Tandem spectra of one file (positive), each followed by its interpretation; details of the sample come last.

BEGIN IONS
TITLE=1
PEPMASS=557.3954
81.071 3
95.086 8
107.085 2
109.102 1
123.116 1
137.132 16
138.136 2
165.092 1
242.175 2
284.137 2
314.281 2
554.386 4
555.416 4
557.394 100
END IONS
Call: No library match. Tentative formulas, best first: C33H53N2O5+, score 0.14. By mass alone: 165.092 C10H13O2+, 109.102 C8H13+, 107.085 C8H11+, 95.086 C7H11+, 81.071 C6H9+. RT = 10.5 min

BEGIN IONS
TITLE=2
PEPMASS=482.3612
81.071 7
86.097 16 C5H12N+
95.086 15 C7H11+
104.107 82 C5H14NO+
109.101 8 C8H13+
124.112 17 C8H14N+
125.000 20 C2H6O4P+
137.133 14
149.096 16 C10H13O+
184.073 36 C5H15NO4P+
424.284 7 C20H43NO6P+ loss of C4H10
462.347 11
480.358 35
482.361 100
END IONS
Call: A weak lead: LPC O-16:0, C24H52NO6P, [M+H]+. A better scan would help confirm this. RT = 10.5 min

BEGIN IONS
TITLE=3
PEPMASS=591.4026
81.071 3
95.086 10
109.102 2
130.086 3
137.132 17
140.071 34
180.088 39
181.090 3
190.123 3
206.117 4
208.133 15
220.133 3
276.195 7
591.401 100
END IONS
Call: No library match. Formula: undetermined. By mass alone: 109.102 C8H13+, 95.086 C7H11+, 81.071 C6H9+. RT = 10.5 min

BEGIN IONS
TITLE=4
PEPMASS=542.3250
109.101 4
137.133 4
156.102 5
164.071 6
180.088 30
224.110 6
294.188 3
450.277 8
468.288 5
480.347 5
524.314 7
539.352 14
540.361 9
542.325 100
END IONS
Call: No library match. Formula: undetermined. Losses from the precursor: H2O to 524.314. By mass alone: 109.101 C8H13+. RT = 10.5 min

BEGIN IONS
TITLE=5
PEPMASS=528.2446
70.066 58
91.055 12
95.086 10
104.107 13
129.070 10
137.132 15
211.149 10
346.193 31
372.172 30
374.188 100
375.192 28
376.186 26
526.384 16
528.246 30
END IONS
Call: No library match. Formula: undetermined. By mass alone: 129.070 C10H9+, 104.107 C5H14NO+, 95.086 C7H11+, 91.055 C7H7+, 70.066 C4H8N+. RT = 10.6 min

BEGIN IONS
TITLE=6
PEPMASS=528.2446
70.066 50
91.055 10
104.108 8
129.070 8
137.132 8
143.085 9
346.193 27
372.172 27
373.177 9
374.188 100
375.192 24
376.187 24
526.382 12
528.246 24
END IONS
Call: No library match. Formula: undetermined. By mass alone: 143.085 C11H11+, 129.070 C10H9+, 104.108 C5H14NO+, 91.055 C7H7+, 70.066 C4H8N+. RT = 10.6 min

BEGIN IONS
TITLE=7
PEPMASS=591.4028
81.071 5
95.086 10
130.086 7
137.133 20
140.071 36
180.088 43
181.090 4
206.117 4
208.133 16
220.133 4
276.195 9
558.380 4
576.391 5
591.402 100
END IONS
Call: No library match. Formula: undetermined. By mass alone: 95.086 C7H11+, 81.071 C6H9+. RT = 10.6 min

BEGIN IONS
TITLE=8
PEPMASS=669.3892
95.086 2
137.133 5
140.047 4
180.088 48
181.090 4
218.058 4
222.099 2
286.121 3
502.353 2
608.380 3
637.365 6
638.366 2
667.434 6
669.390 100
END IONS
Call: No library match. Formula: undetermined. Losses from the precursor: CH4O to 637.365. RT = 10.6 min

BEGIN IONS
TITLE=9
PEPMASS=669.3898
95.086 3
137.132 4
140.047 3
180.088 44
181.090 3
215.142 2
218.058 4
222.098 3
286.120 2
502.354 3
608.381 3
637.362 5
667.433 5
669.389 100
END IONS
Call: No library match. Formula: undetermined. Losses from the precursor: CH4O to 637.362. By mass alone: 95.086 C7H11+. RT = 10.6 min

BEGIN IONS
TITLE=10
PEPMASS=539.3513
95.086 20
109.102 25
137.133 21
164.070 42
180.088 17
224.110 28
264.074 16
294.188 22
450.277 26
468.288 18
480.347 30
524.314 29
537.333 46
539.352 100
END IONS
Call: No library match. Tentative formulas, best first: C29H51N2O5S+, score 0.12. By mass alone: 109.102 C8H13+, 95.086 C7H11+. RT = 10.6 min

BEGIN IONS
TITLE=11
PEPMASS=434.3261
81.070 6 C6H9+
95.086 12 C7H11+
107.086 11 C8H11+
109.102 8 C8H13+
119.085 5 C9H11+
121.102 12
123.117 5
126.092 7 C7H12NO+
133.102 6
135.116 8
137.132 5
163.147 5 C12H19+
378.301 11 C23H40NO3+ loss of C3H4O
434.326 100 C26H44NO4+ precursor
END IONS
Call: Ion formula probably C26H44NO4+. RT = 10.6 min

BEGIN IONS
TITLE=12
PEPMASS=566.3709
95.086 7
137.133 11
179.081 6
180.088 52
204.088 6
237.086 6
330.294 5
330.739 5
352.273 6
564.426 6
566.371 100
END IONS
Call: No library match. Formula: undetermined. By mass alone: 95.086 C7H11+. RT = 10.6 min

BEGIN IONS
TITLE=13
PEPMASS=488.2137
70.066 17 C4H8N+
86.006 14 C3H4NS+
95.086 3
120.081 30 C8H10N+
123.117 4
124.112 11 C8H14N+
149.096 7 C10H13O+
155.063 100
156.066 7
157.060 4
180.087 5
334.156 3
486.349 20
488.213 5 C26H35ClN3O2S+ precursor
END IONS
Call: Ion C26H35ClN3O2S+, likely [M+H]+ of C26H34ClN3O2S; structure open. RT = 10.6 min

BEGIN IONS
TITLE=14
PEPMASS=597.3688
126.037 17 C6H8NS+
130.086 22 C6H12NO2+
165.163 10 C12H21+
193.158 8 C13H21O+
244.133 52 C15H18NO2+
245.137 8
335.215 21
355.223 12 C18H31N2O5+
367.241 8 C20H35N2O2S+
448.300 7 C25H42N3O2S+
480.326 9 C26H46N3O3S+
558.380 10
576.390 8
597.368 100 C30H53N4O6S+ precursor
END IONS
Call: Ion C30H53N4O6S+, likely [M+H]+ of C30H52N4O6S; structure open. A better scan would help confirm this. RT = 10.6 min

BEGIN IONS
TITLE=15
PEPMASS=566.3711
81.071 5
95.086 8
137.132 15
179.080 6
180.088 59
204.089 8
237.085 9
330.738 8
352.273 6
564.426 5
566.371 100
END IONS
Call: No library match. Formula: undetermined. By mass alone: 95.086 C7H11+, 81.071 C6H9+. RT = 10.6 min

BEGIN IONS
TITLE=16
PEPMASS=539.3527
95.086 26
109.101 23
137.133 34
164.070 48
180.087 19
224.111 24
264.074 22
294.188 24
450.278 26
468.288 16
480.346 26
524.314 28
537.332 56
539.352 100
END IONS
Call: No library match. Formula: undetermined. By mass alone: 109.101 C8H13+, 95.086 C7H11+. RT = 10.6 min

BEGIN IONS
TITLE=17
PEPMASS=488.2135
70.066 18 C4H8N+
81.070 4
86.006 18 C3H4NS+
120.081 34 C8H10N+
123.117 5
124.112 10 C8H14N+
149.096 10 C10H13O+
155.063 100
156.066 7
157.059 3
180.087 6
485.335 4
486.348 24
488.213 5 C26H35ClN3O2S+ precursor
END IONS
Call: Ion C26H35ClN3O2S+, likely [M+H]+ of C26H34ClN3O2S; structure open. RT = 10.7 min

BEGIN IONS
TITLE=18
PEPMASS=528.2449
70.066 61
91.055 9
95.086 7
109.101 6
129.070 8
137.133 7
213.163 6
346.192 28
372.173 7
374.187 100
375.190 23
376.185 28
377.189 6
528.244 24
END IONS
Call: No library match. Formula: undetermined. By mass alone: 129.070 C10H9+, 109.101 C8H13+, 95.086 C7H11+, 91.055 C7H7+, 70.066 C4H8N+. RT = 10.7 min

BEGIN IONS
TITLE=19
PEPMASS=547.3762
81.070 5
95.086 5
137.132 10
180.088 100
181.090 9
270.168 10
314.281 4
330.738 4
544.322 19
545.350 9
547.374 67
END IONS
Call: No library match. Tentative formulas, best first: C28H55N2O6S+, score 0.09. By mass alone: 95.086 C7H11+. RT = 10.7 min

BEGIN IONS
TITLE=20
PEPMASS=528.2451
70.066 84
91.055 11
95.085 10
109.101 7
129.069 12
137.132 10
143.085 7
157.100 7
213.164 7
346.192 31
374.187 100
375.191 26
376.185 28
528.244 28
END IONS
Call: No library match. Formula: undetermined. By mass alone: 143.085 C11H11+, 109.101 C8H13+, 95.085 C7H11+, 91.055 C7H7+, 70.066 C4H8N+. RT = 10.7 min

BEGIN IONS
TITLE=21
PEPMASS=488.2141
70.066 14 C4H8N+
86.006 14 C3H4NS+
95.086 3
120.081 26 C8H10N+
123.117 4
124.112 11 C8H14N+
149.096 8 C10H13O+
155.063 100
156.066 7
180.087 5
334.156 3
485.335 8
486.347 27
488.212 5 C26H35ClN3O2S+ precursor
END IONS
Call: Ion C26H35ClN3O2S+, likely [M+H]+ of C26H34ClN3O2S; structure open. Class: Carboxylic acids and derivatives. RT = 10.7 min

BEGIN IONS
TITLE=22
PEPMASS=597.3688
109.101 7 C8H13+
126.037 16 C6H8NS+
130.086 7 C6H12NO2+
165.163 12 C12H21+
169.043 7 C7H9N2OS+
186.094 10 C9H16NOS+
193.158 8 C13H21O+
244.132 20 C15H18NO2+
335.215 22
367.240 9 C20H35N2O2S+
448.298 8
480.324 8
508.319 8 C27H46N3O4S+ loss of C3H7NO2
597.367 100 C30H53N4O6S+ precursor
END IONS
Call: Ion C30H53N4O6S+, likely [M+H]+ of C30H52N4O6S; structure open. A better scan would help confirm this. RT = 10.7 min

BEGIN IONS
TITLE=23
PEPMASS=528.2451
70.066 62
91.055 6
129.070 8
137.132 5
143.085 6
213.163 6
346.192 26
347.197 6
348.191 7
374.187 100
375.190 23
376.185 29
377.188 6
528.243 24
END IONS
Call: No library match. Formula: undetermined. By mass alone: 143.085 C11H11+, 129.070 C10H9+, 91.055 C7H7+, 70.066 C4H8N+. RT = 10.7 min

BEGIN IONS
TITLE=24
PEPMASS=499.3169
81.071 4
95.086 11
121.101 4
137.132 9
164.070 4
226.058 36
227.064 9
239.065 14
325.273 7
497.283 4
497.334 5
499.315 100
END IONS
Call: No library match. Tentative formulas, best first: C26H47N2O5S+, score 0.09. By mass alone: 95.086 C7H11+, 81.071 C6H9+. RT = 10.7 min

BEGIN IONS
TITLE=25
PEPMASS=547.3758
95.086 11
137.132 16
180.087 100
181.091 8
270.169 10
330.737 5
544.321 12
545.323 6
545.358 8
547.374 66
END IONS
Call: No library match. Tentative formulas, best first: C31H51N2O6+, score 0.09. By mass alone: 95.086 C7H11+. RT = 10.7 min

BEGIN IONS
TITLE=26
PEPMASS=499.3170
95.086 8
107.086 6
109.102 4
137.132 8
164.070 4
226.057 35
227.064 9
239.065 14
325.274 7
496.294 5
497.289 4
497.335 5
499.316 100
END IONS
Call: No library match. Tentative formulas, best first: C29H43N2O5+, score 0.21. By mass alone: 109.102 C8H13+, 107.086 C8H11+, 95.086 C7H11+. RT = 10.7 min

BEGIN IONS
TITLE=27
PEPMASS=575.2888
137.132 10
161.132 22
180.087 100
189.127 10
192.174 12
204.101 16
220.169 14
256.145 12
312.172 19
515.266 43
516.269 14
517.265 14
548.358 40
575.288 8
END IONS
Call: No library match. Formula: undetermined. Losses from the precursor: C2H4O2 to 515.266. RT = 10.8 min

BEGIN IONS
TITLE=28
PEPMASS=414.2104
81.070 6 C6H9+
95.086 9 C7H11+
113.060 9 C6H9O2+
119.086 5 C9H11+
137.132 6
216.084 12
244.115 9
256.115 5
258.130 5
284.145 6
298.162 6
370.217 7
412.341 10
414.208 100 C20H32NO8+ precursor
END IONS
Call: Ion formula probably C20H32NO8+. This spectrum alone may not be enough to confirm it. RT = 10.8 min

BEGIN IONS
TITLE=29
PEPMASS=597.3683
86.097 7 C5H12N+
109.101 8 C8H13+
126.037 20 C6H8NS+
165.163 14 C12H21+
169.043 8 C7H9N2OS+
186.094 11 C9H16NOS+
193.158 9 C13H21O+
335.214 26 C19H31N2OS+
336.218 6
367.241 11 C20H35N2O2S+
448.299 11
480.325 10
508.319 9 C27H46N3O4S+ loss of C3H7NO2
597.367 100 C30H53N4O6S+ precursor
END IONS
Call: Ion C30H53N4O6S+, likely [M+H]+ of C30H52N4O6S; structure open. RT = 10.8 min.
Ranked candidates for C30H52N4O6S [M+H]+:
  CCCC(CCC(C)C1OC(=O)C(C)NC(=O)C(C(C)C)N(C)C(=O)C2(C)CSC(=N2)C(C)NC(=O)C1(C)C)OC (in silico), p=0.09
  CCCC(CCC(C)C1OC(=O)C(C)NC(=O)C(C(C)CC)NC(=O)C2(C)CSC(=N2)C(C)NC(=O)C1(C)C)OC (in silico), p=0.05
  other, p=0.86

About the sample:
Species: Tethya (sponge)
Preparation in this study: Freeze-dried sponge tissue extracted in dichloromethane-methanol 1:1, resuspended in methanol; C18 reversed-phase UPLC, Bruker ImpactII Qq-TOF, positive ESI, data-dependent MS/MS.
Material: frozen sponge tissue
Method: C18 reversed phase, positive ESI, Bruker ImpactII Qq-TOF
Extract: dichloromethane-methanol (1:1)
Setting: Solomon Islands
Dataset: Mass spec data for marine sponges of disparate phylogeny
